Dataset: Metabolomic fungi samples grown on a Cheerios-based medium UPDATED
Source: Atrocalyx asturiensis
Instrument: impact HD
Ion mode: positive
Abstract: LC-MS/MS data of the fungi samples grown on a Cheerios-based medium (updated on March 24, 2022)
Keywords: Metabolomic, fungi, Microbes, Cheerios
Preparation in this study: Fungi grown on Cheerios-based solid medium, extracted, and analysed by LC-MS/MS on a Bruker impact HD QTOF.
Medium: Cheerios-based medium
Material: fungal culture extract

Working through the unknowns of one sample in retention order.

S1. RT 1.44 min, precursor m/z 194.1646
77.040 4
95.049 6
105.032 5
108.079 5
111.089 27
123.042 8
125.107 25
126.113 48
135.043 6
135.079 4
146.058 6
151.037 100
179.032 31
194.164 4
Ion formula C11H20N3+; adduct and structure open. A better scan would help confirm this. Much of the strong signal is not assigned to this ion.

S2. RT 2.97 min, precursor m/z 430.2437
81.069 3
84.081 2
99.043 6 C5H7O2+
102.090 4
115.038 11 C5H7O3+
123.116 16 C9H15+
159.065 30 C7H11O4+
176.091 3
216.123 100 C10H18NO4+
217.127 9
242.138 5 C12H20NO4+
430.242 6 C21H36NO8+ precursor
Likely COC(=O)CCC(=O)OCCN1C(C)(C)CC(OC(=O)CCC(=O)OC)CC1(C)C (C21H35NO8, [M+H]+). Likely class: Carboxylic acids and derivatives. Estimated probability 0.78.
Structure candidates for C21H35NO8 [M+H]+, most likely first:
- COC(=O)CCC(=O)OCCN1C(C)(C)CC(OC(=O)CCC(=O)OC)CC1(C)C, p=78%
- other, p=22%

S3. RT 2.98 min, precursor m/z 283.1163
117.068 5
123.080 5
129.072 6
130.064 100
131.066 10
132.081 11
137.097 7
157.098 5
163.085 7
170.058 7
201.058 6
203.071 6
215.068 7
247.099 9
Ion formula C14H19O6+; adduct and structure open. A better scan would help confirm this.

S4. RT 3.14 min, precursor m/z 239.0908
126.053 30
133.064 45 C9H9O+
138.055 23
147.044 25 C9H7O2+ (loss of C3H8O3)
152.034 100
161.059 31 C10H9O2+ (loss of C2H6O3)
179.070 23 C10H11O3+ (loss of C2H4O2)
189.054 78 C11H9O3+ (loss of CH6O2)
190.061 33 C11H10O3+•
192.042 19
192.100 22
206.058 28
207.064 68 C11H11O4+ (loss of CH4O)
221.081 44 C12H13O4+ (loss of H2O)
Likely formula C12H14O5 ([M+H]+, ion C12H15O5+). Estimated probability 0.82.

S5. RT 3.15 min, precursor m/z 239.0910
126.054 100
133.064 52 C9H9O+
137.058 16 C8H9O2+
138.054 20
152.034 34
161.058 47 C10H9O2+ (loss of C2H6O3)
164.046 16 C9H8O3+•
178.061 16 C10H10O3+•
179.070 15 C10H11O3+ (loss of C2H4O2)
189.054 63 C11H9O3+ (loss of CH6O2)
190.061 39 C11H10O3+•
206.056 27 C11H10O4+•
207.064 66 C11H11O4+ (loss of CH4O)
221.080 31 C12H13O4+ (loss of H2O)
Likely formula C12H14O5 ([M+H]+, ion C12H15O5+). Estimated probability 0.83.

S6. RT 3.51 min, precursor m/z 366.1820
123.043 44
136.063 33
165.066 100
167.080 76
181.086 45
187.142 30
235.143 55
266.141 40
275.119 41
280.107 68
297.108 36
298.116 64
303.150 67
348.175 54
Precursor loses C5H8 to 298.116. Tentative formulas, best first: C21H24N3O3+ (72% of fragment height). Top candidate: [M+H]+ of C21H23N3O3. Assuming C21H24N3O3+: fragment formulas: 298.116 C16H16N3O3+, 280.107 C16H14N3O2+, 235.143 C13H19N2O2+, 181.086 C10H13O3+, 167.080 C8H11N2O2+, 165.066 C8H9N2O2+.

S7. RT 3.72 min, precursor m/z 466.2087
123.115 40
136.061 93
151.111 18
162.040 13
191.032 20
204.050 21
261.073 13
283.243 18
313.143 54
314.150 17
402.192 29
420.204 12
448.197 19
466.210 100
Precursor loses H2O to 448.197, CH2O2 + H2O to 402.192. Low-mass fragments fit 151.111 C10H15O+.

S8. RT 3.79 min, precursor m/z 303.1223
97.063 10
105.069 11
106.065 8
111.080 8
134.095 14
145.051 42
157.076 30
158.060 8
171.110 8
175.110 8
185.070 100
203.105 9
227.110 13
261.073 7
Tentative composition C17H19O5+. A better scan would help confirm this. Much of the strong signal is not assigned to this ion.
